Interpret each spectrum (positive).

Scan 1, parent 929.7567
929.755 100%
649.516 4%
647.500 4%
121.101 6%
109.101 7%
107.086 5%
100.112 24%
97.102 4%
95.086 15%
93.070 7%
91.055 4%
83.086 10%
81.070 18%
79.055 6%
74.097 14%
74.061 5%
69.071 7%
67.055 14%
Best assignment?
Best ion formula, uncertain: C59H102NaO6+. Confidence 0.83. Eluted at 1101 s.
Peak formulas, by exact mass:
929.755 C59H102NaO6+ precursor
649.516 C41H70NaO4+
121.101 C9H13+
109.101 C8H13+
107.086 C8H11+
97.102 C7H13+
95.086 C7H11+
93.070 C7H9+
91.055 C7H7+
83.086 C6H11+
81.070 C6H9+
79.055 C6H7+
69.071 C5H9+
67.055 C5H7+

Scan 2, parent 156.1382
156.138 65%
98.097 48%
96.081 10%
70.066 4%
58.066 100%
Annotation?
Tentatively Triacetonamine, CC1(C)CC(=O)CC(C)(C)N1 (C9H17NO, [M+H]+). Confidence 0.66. Eluted at 1103 s.
Peak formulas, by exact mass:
156.138 C9H18NO+ precursor
98.097 C6H12N+ (loss of C3H6O)
96.081 C6H10N+ (loss of C3H8O)
70.066 C4H8N+ (loss of C5H10O)
58.066 C3H8N+ (loss of C6H10O)
Ranked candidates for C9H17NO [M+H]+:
Triacetonamine, CC1(C)CC(=O)CC(C)(C)N1 66%
other 34%

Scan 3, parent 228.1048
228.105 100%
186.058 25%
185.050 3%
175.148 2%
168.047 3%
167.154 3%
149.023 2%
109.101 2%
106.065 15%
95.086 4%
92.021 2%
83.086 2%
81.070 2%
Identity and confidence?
Best ion formula, uncertain: C11H18NO2S+. This spectrum alone may not be enough to confirm it. Confidence 0.75. Eluted at 1103 s.
Peak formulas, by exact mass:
228.105 C11H18NO2S+ precursor
186.058 C8H12NO2S+ (loss of C3H6)
185.050 C8H11NO2S+•
109.101 C8H13+
106.065 C7H8N+
95.086 C7H11+
83.086 C6H11+
81.070 C6H9+

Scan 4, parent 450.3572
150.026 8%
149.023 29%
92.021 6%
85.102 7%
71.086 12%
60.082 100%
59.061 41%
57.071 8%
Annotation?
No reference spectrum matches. Formula: undetermined. Small ions: 85.102 C6H13+, 71.086 C5H11+. Eluted at 1103 s.

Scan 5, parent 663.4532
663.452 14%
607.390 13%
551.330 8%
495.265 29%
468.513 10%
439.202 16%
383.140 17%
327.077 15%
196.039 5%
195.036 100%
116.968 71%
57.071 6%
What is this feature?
Likely formula C42H63O4P ([M+H]+, ion C42H64O4P+). Eluted at 1103 s.

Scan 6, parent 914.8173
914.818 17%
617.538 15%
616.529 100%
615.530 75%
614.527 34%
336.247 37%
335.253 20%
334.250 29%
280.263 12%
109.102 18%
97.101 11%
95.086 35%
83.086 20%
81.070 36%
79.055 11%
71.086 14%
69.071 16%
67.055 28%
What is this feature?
Composition C58H108NO6+; not identified further. Confidence 0.92. Eluted at 1104 s.
Peak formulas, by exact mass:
914.818 C58H108NO6+ precursor
617.538 C39H71NO4+•
614.527 C40H70O4+•
334.250 C21H34O3+•
109.102 C8H13+
97.101 C7H13+
95.086 C7H11+
83.086 C6H11+
81.070 C6H9+
79.055 C6H7+
71.086 C5H11+
69.071 C5H9+
67.055 C5H7+

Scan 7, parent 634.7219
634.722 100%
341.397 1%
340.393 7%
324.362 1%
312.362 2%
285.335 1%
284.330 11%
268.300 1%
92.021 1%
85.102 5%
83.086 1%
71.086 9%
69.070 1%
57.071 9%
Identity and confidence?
Best ion formula, uncertain: C44H92N+. Confidence 0.82. Eluted at 1105 s.
Peak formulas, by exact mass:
634.722 C44H92N+ precursor
324.362 C22H46N+
85.102 C6H13+
83.086 C6H11+
71.086 C5H11+
69.070 C5H9+
57.071 C4H9+

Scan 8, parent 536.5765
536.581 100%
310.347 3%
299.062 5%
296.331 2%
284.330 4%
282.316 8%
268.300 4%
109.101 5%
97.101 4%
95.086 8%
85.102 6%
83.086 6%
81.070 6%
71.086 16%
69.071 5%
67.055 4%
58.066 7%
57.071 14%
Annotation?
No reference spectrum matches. Formula: undetermined. Small ions: 109.101 C8H13+, 97.101 C7H13+, 95.086 C7H11+, 85.102 C6H13+, 83.086 C6H11+, 81.070 C6H9+, 71.086 C5H11+, 69.071 C5H9+, 67.055 C5H7+. Eluted at 1106 s.

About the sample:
Source: Homo sapiens
Instrument: Q-Exactive MS
Study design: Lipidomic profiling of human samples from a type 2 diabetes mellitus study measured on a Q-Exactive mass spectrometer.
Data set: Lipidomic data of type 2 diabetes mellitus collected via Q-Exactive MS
Keywords: metabolomics
